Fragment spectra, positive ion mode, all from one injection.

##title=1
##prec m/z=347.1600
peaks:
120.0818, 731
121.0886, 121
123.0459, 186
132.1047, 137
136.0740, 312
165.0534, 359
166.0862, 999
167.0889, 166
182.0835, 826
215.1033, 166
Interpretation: Tentative composition C18H23N2O5+. Confidence 0.55. Observed at 34 s.
Peaks:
  m/z 215.1033 C9H15N2O4+
  m/z 166.0862 C9H12NO2+
  m/z 121.0886 C8H11N+•
  m/z 120.0818 C8H10N+

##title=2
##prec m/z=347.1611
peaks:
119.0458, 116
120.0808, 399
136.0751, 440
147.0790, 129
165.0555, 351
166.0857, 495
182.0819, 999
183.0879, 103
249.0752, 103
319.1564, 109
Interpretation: Ion C18H23N2O5+, likely [M+H]+ of C18H22N2O5; structure open. A better scan would help confirm this. Confidence 0.83. Observed at 35 s.
Peaks:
  m/z 182.0819 C9H12NO3+
  m/z 165.0555 C9H9O3+
  m/z 120.0808 C8H10N+
  m/z 119.0458 C3H7N2O3+

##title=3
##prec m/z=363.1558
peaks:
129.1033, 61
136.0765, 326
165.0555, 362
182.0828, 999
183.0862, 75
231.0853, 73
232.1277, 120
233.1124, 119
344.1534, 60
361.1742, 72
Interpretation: Likely Tyrosine, NC(Cc1ccc(O)cc1)C(=O)O (C9H11NO3, [2M+H]+). Class: Carboxylic acids and derivatives. Another ion of the same compound would help confirm this. Confidence 0.84. Observed at 36 s.
Peaks:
  m/z 182.0828 C9H12NO3+
  m/z 165.0555 C9H9O3+
  m/z 136.0765 C8H10NO+ tyrosine immonium
  m/z 129.1033 C6H13N2O+

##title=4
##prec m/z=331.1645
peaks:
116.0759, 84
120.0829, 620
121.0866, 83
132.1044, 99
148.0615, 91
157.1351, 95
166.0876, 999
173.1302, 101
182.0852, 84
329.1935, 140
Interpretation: Ion formula C18H23N2O4+; adduct and structure open. A better scan would help confirm this. Confidence 0.91. Observed at 37 s.
Peaks:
  m/z 173.1302 C8H17N2O2+
  m/z 166.0876 C9H12NO2+
  m/z 157.1351 C8H17N2O+
  m/z 148.0615 C5H10NO4+

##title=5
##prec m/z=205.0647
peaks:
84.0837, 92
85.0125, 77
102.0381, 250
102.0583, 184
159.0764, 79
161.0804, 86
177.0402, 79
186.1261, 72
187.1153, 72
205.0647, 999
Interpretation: Ion formula C7H13N2O3S+; adduct and structure open. A better scan would help confirm this. Observed at 39 s.

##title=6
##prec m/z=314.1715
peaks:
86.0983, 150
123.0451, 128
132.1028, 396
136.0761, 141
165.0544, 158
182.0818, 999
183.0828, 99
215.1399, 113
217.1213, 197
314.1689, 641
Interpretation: Small ions: 132.1028 C6H14NO2+, 123.0451 C7H7O2+. Formula candidates: C14H24N3O5+ (score 0.33, explains 58%). Observed at 39 s.

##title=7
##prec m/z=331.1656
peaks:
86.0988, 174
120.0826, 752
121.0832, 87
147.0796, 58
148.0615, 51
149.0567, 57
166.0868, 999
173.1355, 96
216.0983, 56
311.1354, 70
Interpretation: Ion formula C18H23N2O4+; adduct and structure open. A better scan would help confirm this. Confidence 0.94. Observed at 39 s.
Peaks:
  m/z 166.0868 C9H12NO2+
  m/z 149.0567 C4H9N2O4+
  m/z 148.0615 C5H10NO4+

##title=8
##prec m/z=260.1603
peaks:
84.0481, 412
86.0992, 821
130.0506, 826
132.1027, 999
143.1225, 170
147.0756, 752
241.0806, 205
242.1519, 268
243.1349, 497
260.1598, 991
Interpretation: Mass differences fit NH3 to 243.1349. Small ions: 132.1027 C6H14NO2+, 130.0506 C5H8NO3+. Observed at 40 s.

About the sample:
Organism or sample type: Mus musculus
Instrument: maXis
Study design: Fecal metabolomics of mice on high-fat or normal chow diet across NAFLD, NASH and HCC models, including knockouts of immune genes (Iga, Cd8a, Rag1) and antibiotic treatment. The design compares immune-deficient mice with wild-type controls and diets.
Material: feces
Genotype: Cd8a knockout
Time: 11 months
Method: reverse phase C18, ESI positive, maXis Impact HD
Health: SI, NASH, obese, CD8KO
Extract: ethanol-water (9:1)
Strain: C57Bl/6
Antibiotics: none
Treatment: high-fat diet
Title: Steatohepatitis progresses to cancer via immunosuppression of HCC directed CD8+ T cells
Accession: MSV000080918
